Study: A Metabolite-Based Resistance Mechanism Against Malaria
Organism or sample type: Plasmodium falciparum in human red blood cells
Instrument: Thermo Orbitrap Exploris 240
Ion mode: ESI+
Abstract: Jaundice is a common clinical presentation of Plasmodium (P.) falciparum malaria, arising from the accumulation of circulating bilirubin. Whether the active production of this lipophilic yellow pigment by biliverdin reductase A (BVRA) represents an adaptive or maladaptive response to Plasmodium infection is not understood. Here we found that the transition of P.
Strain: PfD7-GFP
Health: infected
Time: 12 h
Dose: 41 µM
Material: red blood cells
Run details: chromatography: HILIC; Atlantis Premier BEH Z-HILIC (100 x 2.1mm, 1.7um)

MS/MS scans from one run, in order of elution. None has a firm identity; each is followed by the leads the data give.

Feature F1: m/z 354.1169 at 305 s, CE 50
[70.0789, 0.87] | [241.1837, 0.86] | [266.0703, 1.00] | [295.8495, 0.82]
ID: Tentative composition C12H21KN5O5+. This ion alone may not settle the call. Some main peaks are unassigned, so the spectrum may be mixed.

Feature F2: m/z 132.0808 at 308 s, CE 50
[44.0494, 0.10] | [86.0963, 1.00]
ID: Tentative composition C9H10N+. Some main peaks are unassigned, so the spectrum may be mixed. The spectrum may be mixed.

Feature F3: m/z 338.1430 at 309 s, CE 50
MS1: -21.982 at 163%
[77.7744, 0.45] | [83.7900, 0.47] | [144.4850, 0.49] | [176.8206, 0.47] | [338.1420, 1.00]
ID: Tentative composition C12H21N5NaO5+. This ion alone may not settle the call. Some main peaks are unassigned, so the spectrum may be mixed.

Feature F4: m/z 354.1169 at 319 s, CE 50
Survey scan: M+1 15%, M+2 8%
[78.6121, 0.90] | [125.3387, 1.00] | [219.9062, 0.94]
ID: Tentative composition C12H21KN5O5+. This ion alone may not settle the call. Some main peaks are unassigned, so the spectrum may be mixed.

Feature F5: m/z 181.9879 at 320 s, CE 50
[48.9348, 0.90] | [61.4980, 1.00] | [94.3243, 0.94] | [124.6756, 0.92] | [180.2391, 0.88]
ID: Reads as inorganic or metal-containing ion. This scan alone may not settle the call. Confidence 0.78.

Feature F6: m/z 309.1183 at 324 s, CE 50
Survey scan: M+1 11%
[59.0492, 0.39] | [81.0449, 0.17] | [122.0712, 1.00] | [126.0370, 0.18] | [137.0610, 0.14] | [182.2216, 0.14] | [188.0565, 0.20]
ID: Small ions: 122.0712 C6H8N3+, 81.0449 C4H5N2+, 59.0492 C3H7O+.

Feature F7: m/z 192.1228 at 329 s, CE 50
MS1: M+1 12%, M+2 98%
[45.0335, 0.55] C2H5O+ | [47.6974, 0.20] | [60.0806, 0.27] C3H10N+ | [92.5207, 0.23] | [192.1230, 1.00] C8H18NO4+ (precursor)
ID: Composition C8H18NO4+; not identified further. Confidence 0.99.

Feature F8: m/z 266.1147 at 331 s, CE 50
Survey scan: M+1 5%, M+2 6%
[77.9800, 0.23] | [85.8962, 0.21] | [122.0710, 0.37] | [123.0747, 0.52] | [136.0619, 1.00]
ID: Composition C12H17N4OS+; not identified further. The selected precursor is its M+1 isotope peak.

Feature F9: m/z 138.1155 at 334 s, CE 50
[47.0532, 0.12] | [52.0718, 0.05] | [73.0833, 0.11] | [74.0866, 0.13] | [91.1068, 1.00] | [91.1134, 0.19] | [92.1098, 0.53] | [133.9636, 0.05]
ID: Losses from the precursor: CH2O2 to 92.1098, C3H9NO2 to 47.0532.

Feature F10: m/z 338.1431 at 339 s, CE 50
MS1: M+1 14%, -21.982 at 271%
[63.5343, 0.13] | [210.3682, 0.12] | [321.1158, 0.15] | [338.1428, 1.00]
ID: Composition C12H21N5NaO5+; not identified further. This scan alone may not settle the call.

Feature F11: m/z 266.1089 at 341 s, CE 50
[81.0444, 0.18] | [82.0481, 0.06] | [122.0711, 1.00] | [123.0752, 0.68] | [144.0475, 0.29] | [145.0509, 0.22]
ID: Small ions: 145.0509 C7H5N4+, 81.0444 C4H5N2+. The spectrum may be mixed.

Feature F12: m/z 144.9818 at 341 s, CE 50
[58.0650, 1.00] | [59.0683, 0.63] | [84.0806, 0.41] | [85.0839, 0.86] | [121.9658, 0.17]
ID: Reads as inorganic or metal-containing ion. This scan alone may not settle the call. Confidence 0.78. The spectrum may be mixed.

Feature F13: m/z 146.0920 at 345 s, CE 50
[58.0651, 0.58] C3H8N+ | [72.0806, 1.00] C4H10N+ | [76.9153, 0.13] | [84.0442, 0.36] C4H6NO+ | [84.0807, 0.37] | [112.1122, 0.14] | [118.0650, 0.21]
ID: C5H12N3O2+; most likely C5H11N3O2 as [M+H]+. No structure assigned. Confidence 0.77. The spectrum may be mixed.

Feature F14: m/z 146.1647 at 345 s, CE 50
[58.0651, 0.39] C3H8N+ | [72.0806, 1.00] C4H10N+ | [84.0442, 0.25] | [84.0807, 0.28] | [86.0967, 0.12] C5H12N+ | [94.0931, 0.11] | [112.1118, 0.18] | [118.0647, 0.09] | [146.1655, 0.10] C7H20N3+ (precursor)
ID: Likely spermidine, NCCCCNCCCN or a close isomer (C7H19N3, [M+H]+). Confidence 0.88. The spectrum may be mixed.
Candidates for C7H19N3 [M+H]+, with the chance of each: 44% spermidine, NCCCCNCCCN; 56% other

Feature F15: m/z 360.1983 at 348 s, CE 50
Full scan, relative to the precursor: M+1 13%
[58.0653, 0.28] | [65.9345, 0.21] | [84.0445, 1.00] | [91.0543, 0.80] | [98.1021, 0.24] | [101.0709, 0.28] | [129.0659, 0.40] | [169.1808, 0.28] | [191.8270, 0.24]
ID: Small ions: 129.0659 C5H9N2O2+, 101.0709 C4H9N2O+, 91.0543 C7H7+, 84.0445 C4H6NO+, 58.0653 C3H8N+. Candidate ion formulas, none certain: C13H26N7O5+ 0.27.
